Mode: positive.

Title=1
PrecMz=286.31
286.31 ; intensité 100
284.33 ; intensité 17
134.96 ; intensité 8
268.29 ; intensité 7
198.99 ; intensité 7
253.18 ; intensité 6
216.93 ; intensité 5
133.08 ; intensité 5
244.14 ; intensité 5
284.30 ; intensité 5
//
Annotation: Tentative composition C18H40NO+. This scan alone may not settle the call. Observed at 7.0 min.

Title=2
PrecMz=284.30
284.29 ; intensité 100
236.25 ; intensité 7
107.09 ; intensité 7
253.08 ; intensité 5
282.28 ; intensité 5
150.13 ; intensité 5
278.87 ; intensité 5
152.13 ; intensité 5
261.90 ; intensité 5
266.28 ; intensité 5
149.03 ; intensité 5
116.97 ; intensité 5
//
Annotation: Tentative composition C18H38NO+. Observed at 7.9 min.

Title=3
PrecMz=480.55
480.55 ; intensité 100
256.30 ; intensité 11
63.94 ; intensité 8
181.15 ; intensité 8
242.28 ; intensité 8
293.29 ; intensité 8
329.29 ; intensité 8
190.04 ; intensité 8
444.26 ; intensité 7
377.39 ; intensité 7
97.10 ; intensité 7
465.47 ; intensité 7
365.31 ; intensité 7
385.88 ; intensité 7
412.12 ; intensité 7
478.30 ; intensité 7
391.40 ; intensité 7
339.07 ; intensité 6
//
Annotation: Tentative composition C33H70N+. Observed at 6.9 min.

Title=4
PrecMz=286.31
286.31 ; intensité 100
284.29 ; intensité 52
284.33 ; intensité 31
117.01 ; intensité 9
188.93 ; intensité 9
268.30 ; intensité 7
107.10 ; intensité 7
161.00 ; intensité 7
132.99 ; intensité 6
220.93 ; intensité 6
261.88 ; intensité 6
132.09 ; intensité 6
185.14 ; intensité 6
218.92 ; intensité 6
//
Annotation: Tentative composition C18H40NO+. Observed at 6.8 min.

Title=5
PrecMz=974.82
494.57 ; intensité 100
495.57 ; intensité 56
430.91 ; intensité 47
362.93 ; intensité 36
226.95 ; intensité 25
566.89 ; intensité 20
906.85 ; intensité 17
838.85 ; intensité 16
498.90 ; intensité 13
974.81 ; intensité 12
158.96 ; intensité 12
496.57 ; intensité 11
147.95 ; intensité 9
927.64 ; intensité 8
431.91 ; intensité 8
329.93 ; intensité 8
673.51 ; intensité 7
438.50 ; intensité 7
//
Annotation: Tentative composition C63H108NO6+. Observed at 8.5 min.

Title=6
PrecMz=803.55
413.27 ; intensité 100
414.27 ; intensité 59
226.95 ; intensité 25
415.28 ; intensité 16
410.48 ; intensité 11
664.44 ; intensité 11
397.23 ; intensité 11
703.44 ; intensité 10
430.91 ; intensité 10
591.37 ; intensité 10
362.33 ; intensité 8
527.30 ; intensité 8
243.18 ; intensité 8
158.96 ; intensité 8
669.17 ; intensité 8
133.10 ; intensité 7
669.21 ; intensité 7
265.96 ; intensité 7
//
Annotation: Tentative composition C48H76NaO8+. Confidence 0.62. Observed at 7.3 min.

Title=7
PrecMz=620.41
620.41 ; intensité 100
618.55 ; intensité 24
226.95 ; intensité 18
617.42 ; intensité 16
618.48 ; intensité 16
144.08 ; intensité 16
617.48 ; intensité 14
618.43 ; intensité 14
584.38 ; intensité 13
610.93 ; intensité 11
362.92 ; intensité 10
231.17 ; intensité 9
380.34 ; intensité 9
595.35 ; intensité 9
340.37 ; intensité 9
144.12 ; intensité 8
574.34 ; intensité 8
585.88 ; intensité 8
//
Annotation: Tentative composition C30H63KNO9+. This ion alone may not settle the call. Observed at 8.5 min.

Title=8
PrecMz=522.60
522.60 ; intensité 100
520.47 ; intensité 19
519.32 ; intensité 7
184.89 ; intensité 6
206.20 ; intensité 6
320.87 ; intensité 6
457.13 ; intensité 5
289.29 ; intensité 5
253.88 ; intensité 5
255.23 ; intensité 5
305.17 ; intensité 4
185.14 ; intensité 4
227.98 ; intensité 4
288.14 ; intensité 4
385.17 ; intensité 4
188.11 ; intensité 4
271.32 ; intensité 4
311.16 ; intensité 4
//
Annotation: Tentative composition C36H76N+. Observed at 7.0 min.

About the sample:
Source: Cyanobacteria
Mass spectrometer: maXis
Preparation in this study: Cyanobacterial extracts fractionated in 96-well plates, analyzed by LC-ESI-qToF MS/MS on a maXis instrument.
Method: LC-ESI-qToF MS/MS, maXis
Dataset: Cyanobacteria
